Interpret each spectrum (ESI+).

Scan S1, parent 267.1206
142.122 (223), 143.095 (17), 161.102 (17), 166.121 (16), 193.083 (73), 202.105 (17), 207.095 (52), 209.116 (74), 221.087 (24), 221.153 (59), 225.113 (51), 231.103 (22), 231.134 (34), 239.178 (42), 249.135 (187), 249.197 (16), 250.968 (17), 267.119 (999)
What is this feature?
Ion formula probably C12H20NaO5+. This ion alone may not settle the call. Elutes at 14.1 min.

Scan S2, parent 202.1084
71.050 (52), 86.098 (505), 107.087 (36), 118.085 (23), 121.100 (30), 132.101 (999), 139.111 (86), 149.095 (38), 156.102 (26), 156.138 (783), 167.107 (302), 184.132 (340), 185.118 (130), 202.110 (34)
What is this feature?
The ion is C9H16NO4+. This scan alone may not settle the call. Elutes at 14.1 min.

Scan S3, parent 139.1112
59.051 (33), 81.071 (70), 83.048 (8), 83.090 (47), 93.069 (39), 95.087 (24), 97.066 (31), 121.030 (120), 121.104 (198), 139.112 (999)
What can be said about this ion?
Likely formula C9H14O ([M+H]+, ion C9H15O+). Elutes at 14.1 min.

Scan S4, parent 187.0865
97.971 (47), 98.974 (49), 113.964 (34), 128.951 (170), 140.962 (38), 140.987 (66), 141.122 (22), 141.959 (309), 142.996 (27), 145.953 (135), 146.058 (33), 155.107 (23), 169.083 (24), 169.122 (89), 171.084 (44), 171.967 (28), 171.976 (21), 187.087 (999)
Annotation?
Formula: undetermined. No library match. Elutes at 14.1 min.

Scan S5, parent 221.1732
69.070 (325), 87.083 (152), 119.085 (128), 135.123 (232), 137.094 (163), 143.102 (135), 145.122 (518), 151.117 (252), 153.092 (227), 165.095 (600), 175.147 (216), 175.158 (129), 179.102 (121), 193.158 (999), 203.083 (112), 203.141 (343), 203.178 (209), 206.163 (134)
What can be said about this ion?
Formula: undetermined. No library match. Elutes at 14.1 min.

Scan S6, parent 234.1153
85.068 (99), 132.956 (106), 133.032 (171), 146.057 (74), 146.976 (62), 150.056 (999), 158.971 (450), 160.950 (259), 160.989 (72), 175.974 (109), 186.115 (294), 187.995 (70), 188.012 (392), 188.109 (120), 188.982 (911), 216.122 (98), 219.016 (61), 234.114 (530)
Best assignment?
Likely calcium adduct ion: CaC10H21NONa+. Elutes at 14.1 min.

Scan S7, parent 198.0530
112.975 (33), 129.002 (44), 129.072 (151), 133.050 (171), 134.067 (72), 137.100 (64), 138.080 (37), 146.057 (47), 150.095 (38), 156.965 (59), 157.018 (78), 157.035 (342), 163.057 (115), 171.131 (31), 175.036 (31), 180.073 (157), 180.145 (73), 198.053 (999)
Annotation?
The ion is C10H9NNaO2+. This ion alone may not settle the call. Elutes at 14.1 min.

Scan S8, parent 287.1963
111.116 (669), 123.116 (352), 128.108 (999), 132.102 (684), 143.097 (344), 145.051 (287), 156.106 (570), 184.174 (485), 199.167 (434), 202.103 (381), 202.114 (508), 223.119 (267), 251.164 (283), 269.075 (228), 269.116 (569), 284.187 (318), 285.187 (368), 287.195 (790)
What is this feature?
By mass alone: 128.108 C7H14NO+, 111.116 C8H15+. Formula: undetermined. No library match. Elutes at 14.1 min.

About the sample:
Organism or sample type: Aspergillus sydowii
Instrument: TripleTOF 5600
Strain: EXF-12860
Treatment: 1 M NaCl (optimal)
Material: culture supernatant
Time: 4 days
Method: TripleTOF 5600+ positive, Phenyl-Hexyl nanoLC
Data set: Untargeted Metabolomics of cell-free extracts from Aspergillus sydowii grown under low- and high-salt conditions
Tags: untargeted metabolomics, exometabolome, aspergillus
Repository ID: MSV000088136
